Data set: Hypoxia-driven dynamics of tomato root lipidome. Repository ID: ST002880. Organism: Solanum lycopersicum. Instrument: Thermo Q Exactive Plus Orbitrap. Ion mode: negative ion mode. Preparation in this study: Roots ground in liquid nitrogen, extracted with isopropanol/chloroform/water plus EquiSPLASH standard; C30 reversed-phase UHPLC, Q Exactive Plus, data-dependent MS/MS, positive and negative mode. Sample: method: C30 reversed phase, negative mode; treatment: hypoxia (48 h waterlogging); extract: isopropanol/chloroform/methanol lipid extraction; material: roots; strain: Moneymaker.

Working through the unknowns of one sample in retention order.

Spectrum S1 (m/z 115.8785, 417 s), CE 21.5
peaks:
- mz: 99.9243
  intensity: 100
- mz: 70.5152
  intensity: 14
Likely inorganic or metal-containing ion. This scan alone may not settle the call. The spectrum may be mixed.

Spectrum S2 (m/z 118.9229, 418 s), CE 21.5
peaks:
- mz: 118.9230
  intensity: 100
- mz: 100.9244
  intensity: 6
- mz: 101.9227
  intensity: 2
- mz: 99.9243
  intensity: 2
Likely inorganic or metal-containing ion.

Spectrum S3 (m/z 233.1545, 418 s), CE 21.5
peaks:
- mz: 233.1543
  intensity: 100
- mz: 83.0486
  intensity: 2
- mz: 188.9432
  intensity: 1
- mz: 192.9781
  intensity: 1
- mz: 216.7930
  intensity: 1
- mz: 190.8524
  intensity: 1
Tentative composition C15H21O2-. This scan alone may not settle the call.

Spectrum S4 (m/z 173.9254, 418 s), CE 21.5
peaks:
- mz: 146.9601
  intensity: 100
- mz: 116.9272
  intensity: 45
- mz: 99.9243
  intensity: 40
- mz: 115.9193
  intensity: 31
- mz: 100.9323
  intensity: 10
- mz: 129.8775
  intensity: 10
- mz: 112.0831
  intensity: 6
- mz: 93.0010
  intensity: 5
Likely inorganic or metal-containing ion.

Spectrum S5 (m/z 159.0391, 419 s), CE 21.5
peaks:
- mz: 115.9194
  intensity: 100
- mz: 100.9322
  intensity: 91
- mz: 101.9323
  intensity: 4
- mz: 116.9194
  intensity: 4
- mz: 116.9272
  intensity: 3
Likely inorganic or metal-containing ion. The spectrum may be mixed.

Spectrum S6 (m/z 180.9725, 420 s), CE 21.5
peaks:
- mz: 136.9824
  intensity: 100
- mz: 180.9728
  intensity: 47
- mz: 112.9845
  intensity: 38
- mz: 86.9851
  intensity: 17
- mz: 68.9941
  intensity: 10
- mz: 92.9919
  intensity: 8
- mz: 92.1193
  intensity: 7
Likely inorganic or metal-containing ion.

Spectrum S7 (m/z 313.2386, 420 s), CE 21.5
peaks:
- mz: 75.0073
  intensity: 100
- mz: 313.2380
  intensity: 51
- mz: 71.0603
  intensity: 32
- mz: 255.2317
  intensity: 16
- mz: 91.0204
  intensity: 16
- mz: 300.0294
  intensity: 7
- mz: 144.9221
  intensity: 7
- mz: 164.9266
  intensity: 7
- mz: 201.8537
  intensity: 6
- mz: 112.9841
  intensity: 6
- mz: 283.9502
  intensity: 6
Likely formula C18H34O4 ([M-H]-, ion C18H33O4-).

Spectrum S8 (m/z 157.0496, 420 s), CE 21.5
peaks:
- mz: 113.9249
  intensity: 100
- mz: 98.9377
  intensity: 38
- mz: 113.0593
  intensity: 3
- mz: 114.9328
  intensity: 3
Likely inorganic or metal-containing ion. The spectrum may be mixed.

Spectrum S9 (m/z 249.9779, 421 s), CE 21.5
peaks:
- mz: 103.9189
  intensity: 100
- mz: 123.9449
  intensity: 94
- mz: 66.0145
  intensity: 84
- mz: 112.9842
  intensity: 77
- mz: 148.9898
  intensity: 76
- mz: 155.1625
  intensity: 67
Likely inorganic or metal-containing ion. This scan alone may not settle the call. The spectrum may be mixed.

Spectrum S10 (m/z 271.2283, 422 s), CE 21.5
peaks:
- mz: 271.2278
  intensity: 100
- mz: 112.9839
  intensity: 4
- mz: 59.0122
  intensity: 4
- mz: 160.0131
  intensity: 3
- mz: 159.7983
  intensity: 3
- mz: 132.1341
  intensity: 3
Tentative composition C16H31O3-. This scan alone may not settle the call.

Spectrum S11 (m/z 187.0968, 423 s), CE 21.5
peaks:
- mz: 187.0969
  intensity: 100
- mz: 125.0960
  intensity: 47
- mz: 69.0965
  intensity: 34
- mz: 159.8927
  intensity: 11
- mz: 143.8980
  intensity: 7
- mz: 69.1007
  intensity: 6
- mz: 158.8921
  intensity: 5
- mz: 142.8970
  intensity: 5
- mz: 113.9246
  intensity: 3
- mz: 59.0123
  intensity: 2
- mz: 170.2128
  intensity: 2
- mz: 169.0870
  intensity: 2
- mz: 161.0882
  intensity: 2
Likely inorganic or metal-containing ion. This scan alone may not settle the call.

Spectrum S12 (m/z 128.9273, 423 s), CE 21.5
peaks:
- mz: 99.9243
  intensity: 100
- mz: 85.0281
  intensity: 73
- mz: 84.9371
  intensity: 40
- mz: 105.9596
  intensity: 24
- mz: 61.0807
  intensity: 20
Likely inorganic or metal-containing ion. The spectrum may be mixed.

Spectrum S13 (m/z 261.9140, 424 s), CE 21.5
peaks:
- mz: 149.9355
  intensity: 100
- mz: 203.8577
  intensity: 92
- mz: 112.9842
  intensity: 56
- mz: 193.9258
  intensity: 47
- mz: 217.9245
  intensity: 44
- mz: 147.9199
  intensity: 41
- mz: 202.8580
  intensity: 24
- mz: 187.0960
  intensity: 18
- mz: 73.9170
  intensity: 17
Likely inorganic or metal-containing ion.

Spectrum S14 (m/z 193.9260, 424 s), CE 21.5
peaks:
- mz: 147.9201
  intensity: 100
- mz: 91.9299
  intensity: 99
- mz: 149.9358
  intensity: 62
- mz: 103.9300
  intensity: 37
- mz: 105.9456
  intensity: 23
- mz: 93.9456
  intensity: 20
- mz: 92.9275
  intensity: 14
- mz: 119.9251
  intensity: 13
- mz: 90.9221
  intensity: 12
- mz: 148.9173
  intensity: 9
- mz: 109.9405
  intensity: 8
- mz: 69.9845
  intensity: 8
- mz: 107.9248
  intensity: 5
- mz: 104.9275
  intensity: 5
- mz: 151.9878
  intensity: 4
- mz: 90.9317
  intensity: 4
Likely inorganic or metal-containing ion.

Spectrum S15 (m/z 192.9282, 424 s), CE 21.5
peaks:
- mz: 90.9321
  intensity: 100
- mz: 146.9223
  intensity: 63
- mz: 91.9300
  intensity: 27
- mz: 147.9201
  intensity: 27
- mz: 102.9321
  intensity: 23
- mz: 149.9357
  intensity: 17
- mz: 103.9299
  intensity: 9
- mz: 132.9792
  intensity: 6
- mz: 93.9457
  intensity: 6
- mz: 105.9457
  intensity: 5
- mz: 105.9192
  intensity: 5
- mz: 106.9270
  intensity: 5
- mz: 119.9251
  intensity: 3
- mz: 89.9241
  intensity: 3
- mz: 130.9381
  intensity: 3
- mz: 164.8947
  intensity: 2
Likely inorganic or metal-containing ion.

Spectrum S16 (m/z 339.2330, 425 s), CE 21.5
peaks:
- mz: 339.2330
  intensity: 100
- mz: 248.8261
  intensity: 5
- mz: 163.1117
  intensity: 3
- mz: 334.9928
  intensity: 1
Tentative composition C23H31O2-.

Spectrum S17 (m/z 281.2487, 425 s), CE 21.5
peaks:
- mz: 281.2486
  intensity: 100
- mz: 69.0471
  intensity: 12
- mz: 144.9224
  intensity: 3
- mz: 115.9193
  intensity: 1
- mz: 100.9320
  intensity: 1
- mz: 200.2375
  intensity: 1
Composition C18H33O2-; not identified further.

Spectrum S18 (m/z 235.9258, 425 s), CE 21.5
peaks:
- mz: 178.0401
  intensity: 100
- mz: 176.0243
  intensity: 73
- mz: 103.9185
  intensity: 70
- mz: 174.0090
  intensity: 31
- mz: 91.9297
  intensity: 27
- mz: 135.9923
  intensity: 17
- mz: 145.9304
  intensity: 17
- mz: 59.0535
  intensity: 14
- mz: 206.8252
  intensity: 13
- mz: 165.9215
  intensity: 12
Likely inorganic or metal-containing ion. This scan alone may not settle the call.

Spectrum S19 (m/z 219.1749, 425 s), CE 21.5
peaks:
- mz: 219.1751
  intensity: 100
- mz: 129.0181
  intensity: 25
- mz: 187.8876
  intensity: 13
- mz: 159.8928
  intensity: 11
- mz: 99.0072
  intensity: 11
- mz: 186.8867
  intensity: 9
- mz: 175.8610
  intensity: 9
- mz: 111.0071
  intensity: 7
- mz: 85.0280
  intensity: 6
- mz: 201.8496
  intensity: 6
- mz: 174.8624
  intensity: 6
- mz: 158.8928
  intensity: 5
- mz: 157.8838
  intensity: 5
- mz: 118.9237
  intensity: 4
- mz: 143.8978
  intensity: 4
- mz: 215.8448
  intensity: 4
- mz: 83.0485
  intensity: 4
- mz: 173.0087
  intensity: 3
Likely inorganic or metal-containing ion. This scan alone may not settle the call. The spectrum may be mixed.

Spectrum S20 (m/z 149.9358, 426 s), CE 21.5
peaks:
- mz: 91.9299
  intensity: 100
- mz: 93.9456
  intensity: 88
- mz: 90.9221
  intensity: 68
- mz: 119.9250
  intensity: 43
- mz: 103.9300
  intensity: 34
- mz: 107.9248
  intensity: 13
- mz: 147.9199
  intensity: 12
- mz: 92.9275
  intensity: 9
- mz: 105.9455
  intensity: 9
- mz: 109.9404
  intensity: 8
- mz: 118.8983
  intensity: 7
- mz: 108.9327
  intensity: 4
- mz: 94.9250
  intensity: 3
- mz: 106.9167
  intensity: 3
Likely inorganic or metal-containing ion.

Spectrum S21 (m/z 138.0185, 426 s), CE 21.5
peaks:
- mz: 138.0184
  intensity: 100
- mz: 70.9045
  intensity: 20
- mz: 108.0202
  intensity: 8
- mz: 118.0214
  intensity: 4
Likely inorganic or metal-containing ion. This scan alone may not settle the call.

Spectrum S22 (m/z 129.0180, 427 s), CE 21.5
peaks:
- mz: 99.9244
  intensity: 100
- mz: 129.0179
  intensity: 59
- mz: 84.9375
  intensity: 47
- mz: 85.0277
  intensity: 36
Likely inorganic or metal-containing ion. This scan alone may not settle the call. The spectrum may be mixed.

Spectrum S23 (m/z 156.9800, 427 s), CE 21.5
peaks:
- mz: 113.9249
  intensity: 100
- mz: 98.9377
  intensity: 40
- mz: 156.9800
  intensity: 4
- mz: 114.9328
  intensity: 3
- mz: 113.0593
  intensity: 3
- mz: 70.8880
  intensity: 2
Likely inorganic or metal-containing ion.

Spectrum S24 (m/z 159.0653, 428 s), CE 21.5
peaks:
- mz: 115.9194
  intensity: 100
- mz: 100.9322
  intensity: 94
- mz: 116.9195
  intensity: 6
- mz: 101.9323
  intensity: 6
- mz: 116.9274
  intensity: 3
Likely inorganic or metal-containing ion. The spectrum may be mixed.

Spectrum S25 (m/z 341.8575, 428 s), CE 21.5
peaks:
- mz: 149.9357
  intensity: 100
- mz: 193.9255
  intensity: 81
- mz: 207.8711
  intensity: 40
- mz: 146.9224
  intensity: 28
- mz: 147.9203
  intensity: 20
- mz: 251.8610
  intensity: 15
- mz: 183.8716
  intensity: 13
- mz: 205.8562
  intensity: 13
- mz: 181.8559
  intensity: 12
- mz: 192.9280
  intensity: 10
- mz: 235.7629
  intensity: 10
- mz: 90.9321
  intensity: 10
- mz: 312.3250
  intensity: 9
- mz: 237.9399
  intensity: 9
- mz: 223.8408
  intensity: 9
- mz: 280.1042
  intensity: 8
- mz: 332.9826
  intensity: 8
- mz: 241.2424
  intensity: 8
Likely inorganic or metal-containing ion.
